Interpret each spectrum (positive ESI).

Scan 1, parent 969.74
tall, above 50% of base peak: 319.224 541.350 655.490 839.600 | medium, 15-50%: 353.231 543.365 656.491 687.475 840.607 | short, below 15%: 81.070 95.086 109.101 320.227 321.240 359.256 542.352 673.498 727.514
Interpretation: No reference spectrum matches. Formula: undetermined. By mass alone: 109.101 C8H13+, 95.086 C7H11+, 81.070 C6H9+. RT 10.2 min.

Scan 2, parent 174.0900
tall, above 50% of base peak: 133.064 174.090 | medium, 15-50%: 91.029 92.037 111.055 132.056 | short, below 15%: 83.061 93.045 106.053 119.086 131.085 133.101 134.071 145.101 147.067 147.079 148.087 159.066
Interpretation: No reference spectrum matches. Formula: undetermined. By mass alone: 134.071 C7H8N3+, 132.056 C7H6N3+, 131.085 C10H11+. RT 10.3 min.

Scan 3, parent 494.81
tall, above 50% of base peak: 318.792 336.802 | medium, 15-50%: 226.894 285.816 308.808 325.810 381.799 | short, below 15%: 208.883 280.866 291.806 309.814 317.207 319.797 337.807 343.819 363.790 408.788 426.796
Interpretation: Reads as inorganic or metal-containing ion. RT 10.2 min.

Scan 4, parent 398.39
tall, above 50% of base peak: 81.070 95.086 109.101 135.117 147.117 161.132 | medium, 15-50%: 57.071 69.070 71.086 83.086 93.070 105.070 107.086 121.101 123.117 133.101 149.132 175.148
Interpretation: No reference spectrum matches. Formula: undetermined. By mass alone: 161.132 C12H17+, 149.132 C11H17+, 147.117 C11H15+, 135.117 C10H15+, 133.101 C10H13+, 123.117 C9H15+, 121.101 C9H13+, 109.101 C8H13+, 107.086 C8H11+, 105.070 C8H9+, 95.086 C7H11+, 93.070 C7H9+, 83.086 C6H11+, 81.070 C6H9+, 71.086 C5H11+, 69.070 C5H9+, 57.071 C4H9+. RT 10.3 min.

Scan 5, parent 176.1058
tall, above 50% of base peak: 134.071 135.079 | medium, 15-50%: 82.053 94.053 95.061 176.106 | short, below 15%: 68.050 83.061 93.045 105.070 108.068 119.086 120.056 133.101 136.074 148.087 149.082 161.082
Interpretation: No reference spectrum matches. Formula: undetermined. By mass alone: 161.082 C8H9N4+, 149.082 C7H9N4+, 148.087 C8H10N3+, 134.071 C7H8N3+, 133.101 C10H13+, 120.056 C6H6N3+, 119.086 C9H11+, 105.070 C8H9+, 68.050 C4H6N+. RT 10.3 min.

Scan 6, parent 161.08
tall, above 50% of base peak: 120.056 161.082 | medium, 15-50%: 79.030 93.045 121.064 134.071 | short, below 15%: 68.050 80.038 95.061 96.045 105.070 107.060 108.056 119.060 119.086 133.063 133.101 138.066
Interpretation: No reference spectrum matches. Formula: undetermined. By mass alone: 108.056 C5H6N3+, 107.060 C6H7N2+, 96.045 C5H6NO+, 95.061 C5H7N2+, 93.045 C5H5N2+, 79.030 C4H3N2+, 68.050 C4H6N+. RT 10.3 min.

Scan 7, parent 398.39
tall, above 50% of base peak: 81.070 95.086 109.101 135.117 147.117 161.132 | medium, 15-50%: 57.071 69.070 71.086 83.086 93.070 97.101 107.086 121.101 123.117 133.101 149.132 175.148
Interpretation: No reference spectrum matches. Formula: undetermined. By mass alone: 161.132 C12H17+, 149.132 C11H17+, 147.117 C11H15+, 135.117 C10H15+, 133.101 C10H13+, 123.117 C9H15+, 121.101 C9H13+, 109.101 C8H13+, 107.086 C8H11+, 97.101 C7H13+, 95.086 C7H11+, 93.070 C7H9+, 83.086 C6H11+, 81.070 C6H9+, 71.086 C5H11+, 69.070 C5H9+, 57.071 C4H9+. RT 10.3 min.

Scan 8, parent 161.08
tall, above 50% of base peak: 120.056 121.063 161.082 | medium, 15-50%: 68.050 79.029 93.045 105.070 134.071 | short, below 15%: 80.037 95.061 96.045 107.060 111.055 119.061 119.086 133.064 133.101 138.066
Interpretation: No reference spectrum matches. Formula: undetermined. By mass alone: 107.060 C6H7N2+, 96.045 C5H6NO+, 95.061 C5H7N2+, 93.045 C5H5N2+, 79.029 C4H3N2+, 68.050 C4H6N+. RT 10.3 min.

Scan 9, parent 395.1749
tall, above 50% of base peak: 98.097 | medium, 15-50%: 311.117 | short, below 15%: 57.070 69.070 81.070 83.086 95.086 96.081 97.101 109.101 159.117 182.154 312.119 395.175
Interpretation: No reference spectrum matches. Formula: undetermined. By mass alone: 98.097 C6H12N+. RT 10.2 min.

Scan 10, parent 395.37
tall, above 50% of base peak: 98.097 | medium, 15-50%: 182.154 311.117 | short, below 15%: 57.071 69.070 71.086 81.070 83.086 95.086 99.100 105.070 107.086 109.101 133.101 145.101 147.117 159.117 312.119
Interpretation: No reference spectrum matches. Formula: undetermined. By mass alone: 159.117 C12H15+, 145.101 C11H13+, 98.097 C6H12N+, 95.086 C7H11+, 81.070 C6H9+, 57.071 C4H9+. RT 10.3 min.

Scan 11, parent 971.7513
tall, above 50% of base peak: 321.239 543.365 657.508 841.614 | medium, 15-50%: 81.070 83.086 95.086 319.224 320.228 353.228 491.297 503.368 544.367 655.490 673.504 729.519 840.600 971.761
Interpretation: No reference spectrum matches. Formula: undetermined. By mass alone: 95.086 C7H11+, 83.086 C6H11+, 81.070 C6H9+. RT 10.2 min.

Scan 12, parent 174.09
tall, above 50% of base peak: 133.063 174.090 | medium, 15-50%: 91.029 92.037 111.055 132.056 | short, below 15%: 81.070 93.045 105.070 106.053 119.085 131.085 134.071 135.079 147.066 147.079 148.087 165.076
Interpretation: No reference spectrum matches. Formula: undetermined. By mass alone: 134.071 C7H8N3+, 132.056 C7H6N3+. RT 10.2 min.

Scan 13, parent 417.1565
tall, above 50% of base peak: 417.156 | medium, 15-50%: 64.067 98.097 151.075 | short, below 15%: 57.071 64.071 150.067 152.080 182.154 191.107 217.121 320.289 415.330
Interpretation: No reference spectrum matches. Formula: undetermined. By mass alone: 98.097 C6H12N+, 57.071 C4H9+. RT 10.2 min.

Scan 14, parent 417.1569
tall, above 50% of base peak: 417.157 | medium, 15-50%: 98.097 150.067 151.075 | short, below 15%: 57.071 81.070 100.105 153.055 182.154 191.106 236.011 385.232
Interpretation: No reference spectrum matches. Formula: undetermined. By mass alone: 153.055 C8H9O3+, 98.097 C6H12N+, 81.070 C6H9+, 57.071 C4H9+. RT 10.2 min.

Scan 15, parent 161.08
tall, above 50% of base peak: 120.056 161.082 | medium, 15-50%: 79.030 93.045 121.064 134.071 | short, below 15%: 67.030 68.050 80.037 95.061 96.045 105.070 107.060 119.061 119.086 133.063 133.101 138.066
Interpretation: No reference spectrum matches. Formula: undetermined. By mass alone: 107.060 C6H7N2+, 96.045 C5H6NO+, 95.061 C5H7N2+, 93.045 C5H5N2+, 79.030 C4H3N2+, 68.050 C4H6N+, 67.030 C3H3N2+. RT 10.2 min.

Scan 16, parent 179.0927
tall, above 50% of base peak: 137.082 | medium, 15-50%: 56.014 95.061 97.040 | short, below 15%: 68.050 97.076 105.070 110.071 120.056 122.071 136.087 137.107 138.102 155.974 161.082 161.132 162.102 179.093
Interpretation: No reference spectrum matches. Formula: undetermined. By mass alone: 136.087 C7H10N3+, 120.056 C6H6N3+, 110.071 C5H8N3+, 97.040 C4H5N2O+, 95.061 C5H7N2+, 68.050 C4H6N+, 56.014 C2H2NO+. RT 10.2 min.

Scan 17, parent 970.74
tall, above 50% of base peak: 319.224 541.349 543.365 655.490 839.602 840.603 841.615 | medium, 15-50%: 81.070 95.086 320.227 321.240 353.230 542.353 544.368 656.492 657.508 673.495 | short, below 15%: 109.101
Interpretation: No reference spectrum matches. Formula: undetermined. By mass alone: 109.101 C8H13+, 95.086 C7H11+, 81.070 C6H9+. RT 10.2 min.

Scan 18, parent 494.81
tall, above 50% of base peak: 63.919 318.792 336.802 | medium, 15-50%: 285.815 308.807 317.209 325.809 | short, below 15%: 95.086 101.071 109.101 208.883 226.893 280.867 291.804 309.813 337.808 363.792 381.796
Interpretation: Reads as inorganic or metal-containing ion. RT 10.3 min.

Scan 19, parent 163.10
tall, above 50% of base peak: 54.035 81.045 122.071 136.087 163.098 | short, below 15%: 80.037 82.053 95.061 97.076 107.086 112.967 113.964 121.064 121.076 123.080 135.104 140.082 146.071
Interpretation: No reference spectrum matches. Formula: undetermined. By mass alone: 107.086 C8H11+, 95.061 C5H7N2+, 81.045 C4H5N2+, 54.035 C3H4N+. RT 10.3 min.

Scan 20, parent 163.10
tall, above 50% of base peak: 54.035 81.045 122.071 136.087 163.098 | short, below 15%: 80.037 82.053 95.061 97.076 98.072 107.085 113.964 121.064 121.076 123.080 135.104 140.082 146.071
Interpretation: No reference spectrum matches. Formula: undetermined. By mass alone: 121.076 C7H9N2+, 95.061 C5H7N2+, 81.045 C4H5N2+, 54.035 C3H4N+. RT 10.2 min.

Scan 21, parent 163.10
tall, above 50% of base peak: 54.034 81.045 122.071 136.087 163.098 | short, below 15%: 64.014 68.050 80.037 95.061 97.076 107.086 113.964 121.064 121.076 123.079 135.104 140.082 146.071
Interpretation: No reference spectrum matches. Formula: undetermined. By mass alone: 95.061 C5H7N2+, 81.045 C4H5N2+, 54.034 C3H4N+. RT 10.2 min.

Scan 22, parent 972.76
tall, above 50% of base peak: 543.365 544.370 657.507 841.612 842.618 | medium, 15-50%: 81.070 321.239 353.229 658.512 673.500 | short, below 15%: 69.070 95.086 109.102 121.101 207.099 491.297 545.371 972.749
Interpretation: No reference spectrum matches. Formula: undetermined. By mass alone: 121.101 C9H13+, 109.102 C8H13+, 95.086 C7H11+, 81.070 C6H9+, 69.070 C5H9+. RT 10.2 min.

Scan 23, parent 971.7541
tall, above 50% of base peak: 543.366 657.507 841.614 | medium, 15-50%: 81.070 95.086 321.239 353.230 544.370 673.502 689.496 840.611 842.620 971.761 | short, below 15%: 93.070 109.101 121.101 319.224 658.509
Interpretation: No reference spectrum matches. Formula: undetermined. By mass alone: 121.101 C9H13+, 109.101 C8H13+, 95.086 C7H11+, 93.070 C7H9+, 81.070 C6H9+. RT 10.3 min.

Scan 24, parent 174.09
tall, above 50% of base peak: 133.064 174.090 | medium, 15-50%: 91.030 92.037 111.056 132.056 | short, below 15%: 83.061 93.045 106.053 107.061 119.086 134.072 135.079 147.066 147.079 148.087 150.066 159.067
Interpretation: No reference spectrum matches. Formula: undetermined. By mass alone: 132.056 C7H6N3+, 119.086 C9H11+. RT 10.2 min.

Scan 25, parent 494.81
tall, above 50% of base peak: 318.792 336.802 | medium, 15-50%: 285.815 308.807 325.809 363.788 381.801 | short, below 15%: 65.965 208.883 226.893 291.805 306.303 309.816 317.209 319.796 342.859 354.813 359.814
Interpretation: Reads as inorganic or metal-containing ion. RT 10.2 min.

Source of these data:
Source: Euphorbiaceae
Acquired on: Q-Exactive Plus
Preparation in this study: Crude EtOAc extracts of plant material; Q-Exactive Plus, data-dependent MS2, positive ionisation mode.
Extract: ethyl acetate
Material: plant crude extract
Method: Q-Exactive Plus, ddMS2, positive mode
Setting: New Caledonia
Project: New Caledonian Euphorbiaceae part1
Tags: euphorbiaceae, new-caledonia
